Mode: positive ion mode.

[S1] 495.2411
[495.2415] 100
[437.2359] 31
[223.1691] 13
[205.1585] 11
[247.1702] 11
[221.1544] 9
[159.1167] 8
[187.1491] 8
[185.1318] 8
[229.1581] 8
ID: Small ions: 159.1167 C12H15+. It comes off at 2.8 min.

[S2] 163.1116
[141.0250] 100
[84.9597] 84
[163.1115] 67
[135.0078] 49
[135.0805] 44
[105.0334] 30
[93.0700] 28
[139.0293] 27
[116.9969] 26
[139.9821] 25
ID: Losses from the precursor: C2H4 to 135.0805. Small ions: 135.0805 C9H11O+, 93.0700 C7H9+. It comes off at 2.8 min.

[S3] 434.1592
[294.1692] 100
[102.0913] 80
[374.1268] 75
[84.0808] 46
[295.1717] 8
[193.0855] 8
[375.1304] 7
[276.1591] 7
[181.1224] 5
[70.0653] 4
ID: Ranked ion formulas (unconfirmed): C17H28N3O8S+ (score 0.54, explains 96%). The first would be C17H27N3O8S as [M+H]+. Under C17H28N3O8S+: main product ions: 374.1268 C16H24NO7S+, 294.1692 C16H24NO4+, 276.1591 C16H22NO3+, 193.0855 C11H13O3+, 181.1224 C11H17O2+, 102.0913 C5H12NO+, 84.0808 C5H10N+, 70.0653 C4H8N+. It comes off at 2.8 min.

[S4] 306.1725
[145.0681] 100 C7H13OS+
[85.0284] 79 C4H5O2+
[306.1720] 76 C14H28NO4S+ (precursor)
[191.1064] 61 C12H15O2+
[167.1065] 30 C10H15O2+
[69.0701] 29 C5H9+
[209.1174] 27 C12H17O3+
[99.0803] 23 C6H11O+
[247.0994] 21 C11H19O4S+
[115.0753] 20 C6H11O2+
ID: C14H28NO4S+; most likely C14H27NO4S as [M+H]+. No structure assigned. A better scan would help confirm this. (p = 0.72). It comes off at 2.8 min.
Possible structures for C14H27NO4S [M+H]+ (probability): CSCCCCCC(=O)OC(CC(=O)[O-])C[N+](C)(C)C (in silico) 0.15; something else 0.85

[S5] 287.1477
[129.0545] 100 C6H9O3+
[287.1458] 92 C12H24NaO6+ (precursor)
[207.1014] 43
[101.0596] 35 C5H9O2+
[187.1116] 29
[215.1257] 28 C9H20NaO4+
[87.0440] 27 C4H7O2+
[233.1171] 25
[215.1064] 24
[251.1274] 23
ID: C12H24NaO6+; most likely C12H24O6 as [M+Na]+. No structure assigned. A better scan would help confirm this. (p = 0.75). It comes off at 2.8 min.
Possible structures for C12H24O6 [M+Na]+ (probability): 3-[2-[2-(2-propoxyethoxy)ethoxy]ethoxy]propanoic acid, CCCOCCOCCOCCOCCC(=O)O 0.08; 2-hexoxy-6-(hydroxymethyl)oxane-3,4,5-triol, CCCCCCOC1OC(CO)C(O)C(O)C1O 0.03; something else 0.89

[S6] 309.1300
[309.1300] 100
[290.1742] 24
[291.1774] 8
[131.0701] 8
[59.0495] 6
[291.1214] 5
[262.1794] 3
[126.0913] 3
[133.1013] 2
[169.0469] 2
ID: Ion formula probably C11H21N2O8+. This spectrum alone may not be enough to confirm it. It comes off at 2.8 min.

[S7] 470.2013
[294.1692] 100 C16H24NO4+
[102.0913] 66 C5H12NO+
[84.0808] 22 C5H10N+
[180.1018] 15 C10H14NO2+
[276.1588] 8 C16H22NO3+
[295.1763] 8 C13H27O7+
[149.0595] 6 C9H9O2+
[193.0858] 6 C11H13O3+
[293.1351] 5
[86.0965] 3
ID: Ion formula probably C22H32NO10+. (p = 0.66). It comes off at 2.8 min.

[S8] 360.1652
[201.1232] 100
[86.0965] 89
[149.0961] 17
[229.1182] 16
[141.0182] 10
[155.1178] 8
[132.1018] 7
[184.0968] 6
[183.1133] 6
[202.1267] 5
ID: Ion formula C16H26NO8+; adduct and structure open. A better scan would help confirm this. Some main peaks are unassigned, so the spectrum may be mixed. It comes off at 2.8 min.

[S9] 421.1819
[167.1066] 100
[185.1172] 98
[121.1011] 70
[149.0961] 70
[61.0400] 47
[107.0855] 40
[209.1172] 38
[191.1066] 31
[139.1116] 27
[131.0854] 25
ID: Ranked ion formulas (unconfirmed): C17H29N2O10+ (score 0.70, explains 100%). The first would be C17H28N2O10 as [M+H]+. Under C17H29N2O10+: main product ions: 209.1172 C12H17O3+, 191.1066 C12H15O2+, 185.1172 C10H17O3+, 167.1066 C10H15O2+, 149.0961 C10H13O+, 139.1116 C9H15O+, 131.0854 C10H11+, 121.1011 C9H13+, 107.0855 C8H11+. It comes off at 2.8 min.

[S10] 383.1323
[207.0993] 100 C10H16NaO3+
[197.0807] 54 C10H13O4+
[267.1225] 34 C14H19O5+
[114.0662] 13
[235.0964] 12 C13H15O4+
[198.0840] 10
[268.1257] 9
[208.1028] 6
[277.0378] 6
[291.1199] 4
ID: Ion formula probably C16H24NaO9+. A better scan would help confirm this. (p = 0.68). It comes off at 2.9 min.

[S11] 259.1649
[130.0498] 100 C5H8NO3+
[129.0658] 37 C5H9N2O2+
[147.0763] 37 C5H11N2O3+
[95.0855] 26 C7H11+
[84.0444] 22 C4H6NO+
[83.0604] 14 C4H7N2+
[130.1225] 13 C7H16NO+
[101.0709] 8 C4H9N2O+
[113.0960] 3
ID: Tentatively 4-methylhexanoylglutamine, CCC(C)CCC(=O)NC(CCC(N)=O)C(=O)O or a related isomer (C12H22N2O4, [M+H]+). Class: Carboxylic acids and derivatives. (p = 0.53). It comes off at 2.9 min.
Possible structures for C12H22N2O4 [M+H]+ (probability): Gln-C7:0, CCCCCCC(=O)NC(CCC(N)=O)C(=O)O 0.30; 4-methylhexanoylglutamine, CCC(C)CCC(=O)NC(CCC(N)=O)C(=O)O 0.14; CC(C)CCCC(=O)NC(CCC(N)=O)C(=O)O (in silico) 0.04; something else 0.52

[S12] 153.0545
[107.0491] 100 C7H7O+
[110.0600] 4
[108.0525] 4
ID: C8H9O3+; most likely C8H8O3 as [M+H]+. No structure assigned. (p = 0.80). It comes off at 2.9 min.
Possible structures for C8H8O3 [M+H]+ (probability): 4-hydroxyphenylacetic acid, O=C(O)Cc1ccc(O)cc1 0.23; 3-Hydroxyphenylacetic acid, O=C(O)Cc1cccc(O)c1 0.07; 2,4'-dihydroxyacetophenone, O=C(CO)c1ccc(O)cc1 0.04; something else 0.66

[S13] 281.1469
[281.1467] 100 C12H22N2NaO4+ (precursor)
[169.0584] 22 C5H10N2NaO3+
[151.0478] 16 C5H8N2NaO2+
[152.0318] 15 C5H7NNaO3+
[120.0807] 14 C8H10N+
[264.1201] 13 C12H19NNaO4+
[216.1021] 10
[110.0713] 6
[87.0441] 5 C4H7O2+
[193.1338] 5 C11H17N2O+
ID: Likely Gln-C7:0, CCCCCCC(=O)NC(CCC(N)=O)C(=O)O or a close isomer (C12H22N2O4, [M+Na]+). Class: Carboxylic acids and derivatives. (p = 0.77). It comes off at 2.9 min.

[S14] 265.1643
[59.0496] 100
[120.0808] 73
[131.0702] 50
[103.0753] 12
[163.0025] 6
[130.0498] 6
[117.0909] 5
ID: Small ions: 131.0702 C6H11O3+, 120.0808 C8H10N+, 103.0753 C5H11O2+, 59.0496 C3H7O+. Commonly read as 120.0808 (phenylalanine immonium), though other structures fit. It comes off at 2.9 min.

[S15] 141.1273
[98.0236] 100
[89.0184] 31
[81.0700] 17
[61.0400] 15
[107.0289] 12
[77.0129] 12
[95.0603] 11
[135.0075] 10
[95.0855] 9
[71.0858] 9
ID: C9H17O+; most likely C9H16O as [M+H]+. No structure assigned. Some main peaks are unassigned, so the spectrum may be mixed. It comes off at 2.9 min.

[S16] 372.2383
[372.2382] 100 C19H34NO6+ (precursor)
[133.1011] 76 C10H13+
[169.1223] 23 C10H17O2+
[151.1117] 18 C10H15O+
[60.0812] 16 C3H10N+
[93.0699] 15 C7H9+
[85.0285] 14 C4H5O2+
[85.0649] 12 C5H9O+
[193.1222] 11 C12H17O2+
[105.0699] 9 C8H9+
ID: C19H34NO6+; most likely C19H33NO6 as [M+H]+. No structure assigned. A better scan would help confirm this. (p = 0.72). It comes off at 2.9 min.

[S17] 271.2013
[130.0499] 100 C5H8NO3+
[147.0763] 63 C5H11N2O3+
[84.0808] 54 C5H10N+
[129.0656] 50 C5H9N2O2+
[85.0285] 29 C4H5O2+
[81.0700] 28 C6H9+
[97.1011] 25 C7H13+
[217.1223] 18
[84.0445] 18 C4H6NO+
[83.0605] 16 C4H7N2+
ID: Ion formula probably C14H27N2O3+. (p = 0.51). It comes off at 2.9 min.

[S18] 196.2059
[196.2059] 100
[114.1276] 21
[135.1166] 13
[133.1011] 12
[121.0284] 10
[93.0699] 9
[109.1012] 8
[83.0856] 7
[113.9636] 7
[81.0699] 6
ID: Likely N,N-Dicyclohexylmethylamine, CN(C1CCCCC1)C1CCCCC1 or a close isomer (C13H25N, [M+H]+). It comes off at 2.9 min.

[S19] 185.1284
[126.0913] 100 C7H12NO+
[84.9597] 27
[125.1073] 24 C7H13N2+
[185.1288] 17 C9H17N2O2+ (precursor)
[163.0025] 15
[107.0855] 13 C8H11+
[143.1178] 12 C7H15N2O+
[135.0076] 11
[139.1116] 10
[149.0961] 9
ID: C9H17N2O2+; most likely C9H16N2O2 as [M+H]+. No structure assigned. (p = 0.74). It comes off at 2.9 min.
Possible structures for C9H16N2O2 [M+H]+ (probability): N-[3-(2-oxopyrrolidin-1-yl)propyl]acetamide, CC(=O)NCCCN1CCCC1=O 0.46; something else 0.54

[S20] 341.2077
[85.0285] 100 C4H5O2+
[341.2069] 98 C17H29N2O5+ (precursor)
[69.0702] 47 C5H9+
[61.0400] 36
[189.0910] 36
[207.1016] 30 C12H15O3+
[60.0812] 22 C3H10N+
[245.0743] 21
[263.0865] 20
[133.1010] 18 C10H13+
ID: Ion formula probably C17H29N2O5+. A better scan would help confirm this. (p = 0.70). It comes off at 3.0 min.

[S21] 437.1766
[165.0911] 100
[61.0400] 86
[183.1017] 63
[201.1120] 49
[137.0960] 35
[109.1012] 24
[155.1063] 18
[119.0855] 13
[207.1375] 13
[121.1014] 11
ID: Ranked ion formulas (unconfirmed): C17H29N2O11+ (score 0.82, explains 95%). The first would be C17H28N2O11 as [M+H]+. Under C17H29N2O11+: fragments: 207.1375 C13H19O2+, 201.1120 C10H17O4+, 183.1017 C10H15O3+, 165.0911 C10H13O2+, 155.1063 C9H15O2+, 137.0960 C9H13O+, 121.1014 C9H13+, 119.0855 C9H11+, 109.1012 C8H13+. It comes off at 3.0 min.

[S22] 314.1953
[111.0804] 100 C7H11O+
[314.1952] 51 C16H28NO5+ (precursor)
[85.0285] 22 C4H5O2+
[60.0812] 10 C3H10N+
[145.0494] 9 C6H9O4+
[193.0972] 5
[93.0699] 5 C7H9+
[112.0837] 3
ID: Ion formula probably C16H28NO5+. This ion alone may not settle the call. (p = 0.62). It comes off at 3.0 min.

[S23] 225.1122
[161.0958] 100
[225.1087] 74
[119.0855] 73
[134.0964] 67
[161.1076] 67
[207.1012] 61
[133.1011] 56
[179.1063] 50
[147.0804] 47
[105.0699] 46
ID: Losses from the precursor: H2O to 207.1012, CH2O2 to 179.1063, CH2O2 + H2O to 161.0958. Small ions: 161.1076 C10H13N2+, 134.0964 C9H12N+, 133.1011 C10H13+, 119.0855 C9H11+, 105.0699 C8H9+. It comes off at 3.0 min.

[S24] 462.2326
[85.0285] 100 C4H5O2+
[286.2007] 97 C15H28NO4+
[462.2332] 20 C21H36NO10+ (precursor)
[227.1278] 20 C12H19O4+
[60.0812] 11 C3H10N+
[287.2040] 7
[97.1011] 6 C7H13+
[125.0960] 3
ID: C21H36NO10+; most likely C21H35NO10 as [M+H]+. No structure assigned. Class: Fatty Acyls. (p = 0.86). It comes off at 3.0 min.

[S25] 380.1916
[169.1222] 100 C10H17O2+
[114.0661] 76
[151.1117] 70 C10H15O+
[133.1011] 43 C10H13+
[123.1167] 38 C9H15+
[143.0940] 20
[109.1011] 17 C8H13+
[81.0700] 12 C6H9+
[187.1325] 10 C10H19O3+
[250.1538] 9
ID: Ion formula probably C16H30NO9+. This ion alone may not settle the call. (p = 0.65). It comes off at 3.0 min.

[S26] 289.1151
[289.1154] 100 C13H18N2NaO4+ (precursor)
[217.1223] 22
[201.0996] 18 C10H14N2NaO+
[81.0700] 16 C6H9+
[235.1329] 16
[130.0498] 16 C5H8NO3+
[171.1166] 16
[189.1272] 16
[199.1115] 9
[123.1167] 9 C9H15+
ID: C13H18N2NaO4+; most likely C13H18N2O4 as [M+Na]+. No structure assigned. A better scan would help confirm this. (p = 0.71). It comes off at 3.0 min.

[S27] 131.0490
[103.0542] 100 C8H7+
[131.0491] 40 C9H7O+ (precursor)
[98.0236] 16
[77.0129] 10
[61.0400] 9
[84.0444] 7
[104.0575] 5
[56.9652] 4
[89.0183] 4
[86.0181] 4
ID: Ion formula C9H7O+; adduct and structure open. A better scan would help confirm this. (p = 0.93). It comes off at 3.0 min.

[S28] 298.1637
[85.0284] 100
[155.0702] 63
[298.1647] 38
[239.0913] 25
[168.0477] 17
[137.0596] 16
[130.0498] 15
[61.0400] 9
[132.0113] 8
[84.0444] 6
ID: Losses from the precursor: C3H9N to 239.0913. Small ions: 155.0702 C8H11O3+, 130.0498 C5H8NO3+, 85.0284 C4H5O2+, 84.0444 C4H6NO+. Ranked ion formulas (unconfirmed): C15H24NO5+ (score 0.18, explains 73%). It comes off at 3.0 min.

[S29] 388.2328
[388.2328] 100 C19H34NO7+ (precursor)
[121.1011] 53 C9H13+
[167.1066] 31 C10H15O2+
[85.0285] 22 C4H5O2+
[293.1375] 20 C16H21O5+
[149.0961] 19 C10H13O+
[60.0812] 16 C3H10N+
[191.1065] 14 C12H15O2+
[131.0855] 9 C10H11+
[227.1274] 8 C12H19O4+
ID: Tentatively the lipid CAR 12:2;O3 (C19H33NO7, [M+H]+). (p = 0.58). It comes off at 3.0 min.

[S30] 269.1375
[130.0498] 100
[233.1170] 42 C14H17O3+
[187.1117] 39 C13H15O+
[123.0804] 34 C8H11O+
[173.0961] 33 C12H13O+
[191.1065] 32 C12H15O2+
[145.1012] 32 C11H13+
[95.0854] 32 C7H11+
[215.1068] 31 C14H15O2+
[251.1276] 28 C14H19O4+
ID: Ion formula probably C14H21O5+. A better scan would help confirm this. (p = 0.78). It comes off at 3.0 min.

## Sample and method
Organism or sample type: Homo sapiens
Mass spectrometer: Q Exactive
Material: urine
Method: C18 RP-UHPLC, positive mode, Q Exactive
Title: IIN - Seed Urine Data
Repository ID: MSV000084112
